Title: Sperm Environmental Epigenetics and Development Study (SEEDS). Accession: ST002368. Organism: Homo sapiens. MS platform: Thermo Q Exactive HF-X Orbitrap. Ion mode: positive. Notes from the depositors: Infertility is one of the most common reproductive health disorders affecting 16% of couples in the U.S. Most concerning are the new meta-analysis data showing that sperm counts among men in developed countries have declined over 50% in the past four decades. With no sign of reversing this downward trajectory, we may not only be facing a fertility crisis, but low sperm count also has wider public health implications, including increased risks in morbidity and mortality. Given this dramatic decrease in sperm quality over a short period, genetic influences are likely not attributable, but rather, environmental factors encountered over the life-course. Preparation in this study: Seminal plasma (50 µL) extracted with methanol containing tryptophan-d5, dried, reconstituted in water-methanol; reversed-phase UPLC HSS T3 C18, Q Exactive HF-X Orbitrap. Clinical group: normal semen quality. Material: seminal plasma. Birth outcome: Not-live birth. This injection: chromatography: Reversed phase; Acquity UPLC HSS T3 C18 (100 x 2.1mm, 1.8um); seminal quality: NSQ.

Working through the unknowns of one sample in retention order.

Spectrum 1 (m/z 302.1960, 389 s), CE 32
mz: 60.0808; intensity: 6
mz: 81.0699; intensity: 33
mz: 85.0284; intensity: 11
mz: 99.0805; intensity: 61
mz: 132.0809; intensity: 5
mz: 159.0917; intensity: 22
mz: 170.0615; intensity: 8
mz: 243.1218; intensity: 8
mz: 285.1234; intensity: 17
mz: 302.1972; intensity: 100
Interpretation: Likely formula C15H27NO5 ([M+H]+, ion C15H28NO5+). (p = 0.90).
Peaks: m/z 302.1972 precursor; m/z 132.0809 C9H10N+ (loss of C6H18O5); m/z 99.0805 C6H11O+; m/z 85.0284 C4H5O2+; m/z 81.0699 C6H9+; m/z 60.0808 C3H10N+
Candidates for C15H27NO5 [M+H]+, with the chance of each: 12% CC1CCCC(CC(=O)OC(CC(=O)[O-])C[N+](C)(C)C)O1 (in silico); 3% CCC1CCC(CC(=O)OC(CC(=O)[O-])C[N+](C)(C)C)O1 (in silico); 85% not listed

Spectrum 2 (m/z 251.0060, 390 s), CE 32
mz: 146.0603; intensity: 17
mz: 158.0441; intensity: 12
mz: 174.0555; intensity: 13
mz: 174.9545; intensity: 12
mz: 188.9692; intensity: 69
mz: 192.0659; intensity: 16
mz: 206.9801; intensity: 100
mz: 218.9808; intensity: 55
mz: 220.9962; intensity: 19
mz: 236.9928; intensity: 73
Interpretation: Likely inorganic or metal-containing ion. (p = 0.80) The spectrum may be mixed.

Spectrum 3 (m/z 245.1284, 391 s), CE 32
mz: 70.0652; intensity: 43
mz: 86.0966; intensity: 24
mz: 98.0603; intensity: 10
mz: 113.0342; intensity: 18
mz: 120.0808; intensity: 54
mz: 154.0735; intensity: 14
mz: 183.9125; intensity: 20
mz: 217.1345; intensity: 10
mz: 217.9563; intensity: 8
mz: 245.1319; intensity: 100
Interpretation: Losses from the precursor: CO to 217.1345. Candidate ion formulas, none certain: C14H17N2O2+ 0.91. If C14H17N2O2+: fragment formulas: 217.1345 C13H17N2O+, 120.0808 C8H10N+, 113.0342 C4H5N2O2+, 98.0603 C5H8NO+, 86.0966 C5H12N+, 70.0652 C4H8N+. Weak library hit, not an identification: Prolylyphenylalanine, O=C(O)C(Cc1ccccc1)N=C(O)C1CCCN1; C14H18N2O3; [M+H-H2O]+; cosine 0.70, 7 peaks.

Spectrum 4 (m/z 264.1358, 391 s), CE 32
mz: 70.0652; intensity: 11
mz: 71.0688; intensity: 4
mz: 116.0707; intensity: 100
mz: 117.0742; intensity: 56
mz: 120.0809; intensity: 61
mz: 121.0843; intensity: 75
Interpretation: Low-mass fragments fit 120.0809 C8H10N+, 116.0707 C5H10NO2+, 70.0652 C4H8N+. Often a marker: 120.0809 (phenylalanine immonium); isomers are possible. Formula: undetermined. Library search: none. The spectrum may be mixed.

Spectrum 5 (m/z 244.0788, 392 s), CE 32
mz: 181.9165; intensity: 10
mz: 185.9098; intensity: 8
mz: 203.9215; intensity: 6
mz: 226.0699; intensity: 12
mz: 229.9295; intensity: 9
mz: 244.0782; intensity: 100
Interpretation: Ion formula C8H15NNaO6+; adduct and structure open. This scan alone may not settle the call.

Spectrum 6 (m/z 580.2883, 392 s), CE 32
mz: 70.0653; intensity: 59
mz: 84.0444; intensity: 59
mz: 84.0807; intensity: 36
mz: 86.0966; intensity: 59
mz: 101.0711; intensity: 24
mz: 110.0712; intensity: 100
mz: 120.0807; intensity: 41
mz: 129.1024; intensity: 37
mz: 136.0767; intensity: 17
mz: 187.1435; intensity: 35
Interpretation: Low-mass fragments fit 129.1024 C6H13N2O+, 120.0807 C8H10N+, 110.0712 C5H8N3+, 101.0711 C4H9N2O+, 86.0966 C5H12N+, 84.0807 C5H10N+, 84.0444 C4H6NO+, 70.0653 C4H8N+. Often a marker: 120.0807 (phenylalanine immonium), 110.0712 (histidine immonium), 86.0966 (leucine or isoleucine immonium); isomers are possible. Formula: undetermined. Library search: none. The spectrum may be mixed.

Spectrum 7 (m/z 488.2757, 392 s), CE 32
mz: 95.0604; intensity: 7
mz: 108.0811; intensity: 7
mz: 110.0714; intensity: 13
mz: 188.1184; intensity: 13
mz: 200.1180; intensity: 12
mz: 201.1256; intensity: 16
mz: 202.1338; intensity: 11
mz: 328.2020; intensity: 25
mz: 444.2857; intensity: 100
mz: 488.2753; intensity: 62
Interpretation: Tentative composition C26H38N3O6+. Another ion of the same compound would help confirm this. (p = 0.83).
Peaks: m/z 488.2753 precursor; m/z 444.2857 C25H38N3O4+ (loss of CO2); m/z 328.2020 C19H26N3O2+ (loss of C7H12O4); m/z 202.1338 C12H16N3+; m/z 201.1256 C12H15N3+•; m/z 200.1180 C12H14N3+; m/z 188.1184 C11H14N3+; m/z 110.0714 C5H8N3+; m/z 108.0811 C7H10N+; m/z 95.0604 C5H7N2+

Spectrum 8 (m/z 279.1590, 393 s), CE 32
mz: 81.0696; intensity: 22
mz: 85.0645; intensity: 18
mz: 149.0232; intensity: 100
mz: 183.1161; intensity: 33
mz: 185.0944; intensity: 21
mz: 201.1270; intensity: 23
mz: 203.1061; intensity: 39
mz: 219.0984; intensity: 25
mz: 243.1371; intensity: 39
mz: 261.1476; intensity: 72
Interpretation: Losses from the precursor: H2O to 261.1476, 2 H2O to 243.1371. Low-mass fragments fit 85.0645 C5H9O+, 81.0696 C6H9+. Formula: undetermined. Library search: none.
